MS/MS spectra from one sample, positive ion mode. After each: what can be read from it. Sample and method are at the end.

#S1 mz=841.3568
Strong (over 33%): 143.0707 [C7H11O3+], 85.0286 [C4H5O2+] | Medium (8 to 33%): 203.0919 [C9H15O5+], 185.0814 [C9H13O4+], 161.0809, 127.0396 [C6H7O3+], 111.0443 [C6H7O2+], 101.0599 [C5H9O2+], 97.0287 [C5H5O2+], 59.0496 [C3H7O+]
What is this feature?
Best ion formula, uncertain: C38H54N6NaO14+. Another ion of the same compound would help confirm this. Retention time: 1.1 min.

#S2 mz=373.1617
Strong (over 33%): 355.1503 [C16H23N2O7+ loss of H2O], 289.1183 [C15H17N2O4+ loss of CH8O4], 129.1026 [C6H13N2O+], 86.0966 [C5H12N+], 84.0810 [C5H10N+], 70.0654 [C4H8N+] | Medium (8 to 33%): 337.1402 [C16H21N2O6+ loss of 2 H2O], 319.1299 [C16H19N2O5+ loss of 3 H2O], 116.0709 [C5H10NO2+], 72.0811 [C4H10N+]
Best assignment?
Best ion formula, uncertain: C16H25N2O8+. Retention time: 1.3 min.

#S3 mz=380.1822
Strong (over 33%): 219.1495 [C13H19N2O+], 120.0811 [C8H10N+], 72.0811 [C4H10N+] | Medium (8 to 33%): 281.1135 [C13H17N2O5+ loss of C5H9NO], 247.1442 [C14H19N2O2+], 130.0867 [C6H12NO2+], 86.0965 [C5H12N+], 84.0810 [C5H10N+], 74.0604 [C3H8NO+], 70.0654 [C4H8N+]
What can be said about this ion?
Tentatively Val-Phe-Asp, CC(C)C(N)C(=O)NC(Cc1ccccc1)C(=O)NC(CC(=O)O)C(=O)O or a related isomer (C18H25N3O6, [M+H]+). Class: Polypeptides. Retention time: 1.3 min.
Candidates for C18H25N3O6 [M+H]+, with the chance of each: Val-Phe-Asp, CC(C)C(N)C(=O)NC(Cc1ccccc1)C(=O)NC(CC(=O)O)C(=O)O: 61% | something else: 39%

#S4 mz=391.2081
Strong (over 33%): 355.1866 [C17H27N2O6+ loss of 2 H2O], 307.1655 [C16H23N2O4+ loss of CH8O4], 230.1389 [C11H20NO4+], 149.0236 [C8H5O3+] | Medium (8 to 33%): 373.1971 [C17H29N2O7+ loss of H2O], 356.1901, 229.1549 [C11H21N2O3+], 164.1072 [C10H14NO+], 116.0708 [C5H10NO2+], 86.0966 [C5H12N+]
Which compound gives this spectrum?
Best ion formula, uncertain: C17H31N2O8+. This spectrum alone may not be enough to confirm it. Retention time: 1.4 min.

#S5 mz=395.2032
Strong (over 33%): 275.1604 [C12H23N2O5+], 257.1497 [C12H21N2O4+], 233.1498 [C10H21N2O4+], 166.0865 [C9H12NO2+], 132.1022 [C6H14NO2+], 128.1073 [C7H14NO+], 120.0810 [C8H10N+], 116.0709 [C5H10NO2+], 86.0966 [C5H12N+], 74.0604 [C3H8NO+]
Best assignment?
Best ion formula, uncertain: C16H31N2O9+. Retention time: 1.4 min.

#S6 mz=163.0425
Strong (over 33%): 75.0266 [C3H7S+ loss of C3H4O3], 61.0111 [C2H5S+] | Medium (8 to 33%): 145.0845, 145.0322 [C6H9O2S+ loss of H2O], 139.9826, 137.0602, 97.0286 [C5H5O2+ loss of CH6OS], 85.0286 [C4H5O2+ loss of C2H6OS], 69.0339 [C4H5O+ loss of C2H6O2S] | Weak (up to 8%): 116.9665
What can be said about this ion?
[M+H]+ of C6H10O3S; best candidate, uncertain: 5-methylsulfanyl-3-oxopentanoic acid, CSCCC(=O)CC(=O)O. Retention time: 1.5 min.
Candidates for C6H10O3S [M+H]+, with the chance of each: 5-methylsulfanyl-3-oxopentanoic acid, CSCCC(=O)CC(=O)O: 50% | something else: 50%

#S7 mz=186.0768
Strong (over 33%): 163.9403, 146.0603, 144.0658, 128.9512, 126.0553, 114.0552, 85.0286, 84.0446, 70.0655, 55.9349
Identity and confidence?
Best ion formula, uncertain: C8H12NO4+. This scan alone may not settle the call. Retention time: 1.5 min.

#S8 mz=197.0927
Strong (over 33%): 197.0927 [precursor], 154.0865 [C8H12NO2+ loss of HNCO], 152.0708 [C8H10NO2+ loss of CH3NO], 136.0761 [C8H10NO+ loss of CH3NO2], 110.0604 [C6H8NO+ loss of C3H5NO2], 94.0653 [C6H8N+], 72.0811 [C4H10N+] | Medium (8 to 33%): 179.1072, 98.0603 [C5H8NO+ loss of C4H5NO2], 85.0286 [C4H5O2+]
Identity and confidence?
Best ion formula, uncertain: C9H13N2O3+. Retention time: 1.6 min.
Candidates for C9H9NO3 [M+NH4]+, with the chance of each: 4-Acetamidobenzoic acid, CC(=O)Nc1ccc(C(=O)O)cc1: 45% | something else: 55%

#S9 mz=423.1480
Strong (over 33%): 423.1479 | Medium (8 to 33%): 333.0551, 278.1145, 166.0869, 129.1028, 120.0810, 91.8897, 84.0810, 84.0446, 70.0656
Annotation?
Small ions: 166.0869 C9H12NO2+, 129.1028 C6H13N2O+, 120.0810 C8H10N+, 84.0810 C5H10N+, 84.0446 C4H6NO+, 70.0656 C4H8N+. Retention time: 1.7 min.

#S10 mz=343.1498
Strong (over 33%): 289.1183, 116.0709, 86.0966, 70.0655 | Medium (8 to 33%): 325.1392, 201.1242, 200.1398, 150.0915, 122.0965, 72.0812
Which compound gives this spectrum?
Mass differences fit H2O to 325.1392, 3 H2O to 289.1183. Tentative formulas, best first: C15H23N2O7+ 0.88. If right, neutral C15H22N2O7, [M+H]+. Assuming C15H23N2O7+: fragments: 325.1392 C15H21N2O6+, 289.1183 C15H17N2O4+, 201.1242 C9H17N2O3+, 150.0915 C9H12NO+, 122.0965 C8H12N+, 116.0709 C5H10NO2+, 86.0966 C5H12N+, 72.0812 C4H10N+, 70.0655 C4H8N+. Retention time: 1.8 min.

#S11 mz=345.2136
Strong (over 33%): 200.1400 [C9H18N3O2+], 86.0966 [C5H12N+] | Medium (8 to 33%): 201.1439, 201.1241 [C9H17N2O3+], 183.1133 [C9H15N2O2+], 155.1181 [C8H15N2O+], 118.0865 [C5H12NO2+], 116.0709 [C5H10NO2+], 72.0811 [C4H10N+], 70.0655 [C4H8N+]
Identity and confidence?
Tentatively Asn-Ile-Val, CCC(C)C(NC(=O)C(N)CC(N)=O)C(=O)NC(C(=O)O)C(C)C or a related isomer (C15H28N4O5, [M+H]+). Retention time: 1.9 min.
Candidates for C15H28N4O5 [M+H]+, with the chance of each: Asn-Ile-Val, CCC(C)C(NC(=O)C(N)CC(N)=O)C(=O)NC(C(=O)O)C(C)C: 29% | Asn-Leu-Val, CC(C)CC(NC(=O)C(N)CC(N)=O)C(=O)NC(C(=O)O)C(C)C: 7% | something else: 64%

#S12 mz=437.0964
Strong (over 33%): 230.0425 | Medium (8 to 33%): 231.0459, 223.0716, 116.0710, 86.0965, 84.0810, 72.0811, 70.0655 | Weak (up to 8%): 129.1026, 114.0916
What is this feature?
Tentative formulas, best first: C15H22N2O11P+ 0.51. If right, neutral C15H21N2O11P, [M+H]+. Assuming C15H22N2O11P+: assigned ions: 230.0425 C5H13NO7P+, 223.0716 C10H11N2O4+, 129.1026 C6H13N2O+, 116.0710 C5H10NO2+, 114.0916 C6H12NO+, 86.0965 C5H12N+, 84.0810 C5H10N+, 72.0811 C4H10N+, 70.0655 C4H8N+. Retention time: 2.0 min.

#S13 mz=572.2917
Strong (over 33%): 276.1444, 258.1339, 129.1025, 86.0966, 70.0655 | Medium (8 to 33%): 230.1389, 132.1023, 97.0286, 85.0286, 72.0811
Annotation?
Small ions: 132.1023 C6H14NO2+, 129.1025 C6H13N2O+, 97.0286 C5H5O2+, 86.0966 C5H12N+, 85.0286 C4H5O2+, 72.0811 C4H10N+, 70.0655 C4H8N+. Retention time: 2.0 min.

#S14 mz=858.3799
Strong (over 33%): 143.0706 [C7H11O3+], 97.0286 [C5H5O2+], 85.0286 [C4H5O2+] | Medium (8 to 33%): 221.1021 [C9H17O6+], 203.0920 [C9H15O5+], 185.0814 [C9H13O4+], 127.0393 [C6H7O3+], 111.0443 [C6H7O2+], 101.0599 [C5H9O2+], 87.0442 [C4H7O2+]
Identity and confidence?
Best ion formula, uncertain: C33H64NO24+. Retention time: 2.0 min.

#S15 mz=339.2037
Strong (over 33%): 339.2036 [precursor], 167.0707 [C9H11O3+], 86.0966 [C5H12N+], 84.0810 [C5H10N+], 72.0812 [C4H10N+], 70.0655 [C4H8N+] | Medium (8 to 33%): 280.1544 [C15H22NO4+ loss of CH5N3], 227.1006, 120.0811 [C8H10N+], 116.0710 [C5H10NO2+]
Annotation?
Best ion formula, uncertain: C16H27N4O4+. Retention time: 2.0 min.

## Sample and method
Species: Homo sapiens
Mass spectrometer: Q Exactive
Preparation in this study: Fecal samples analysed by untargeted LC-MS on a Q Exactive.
Material: feces
Clinical group: inflammatory bowel disease
Dataset: IBD Stool Samples Metabolomics
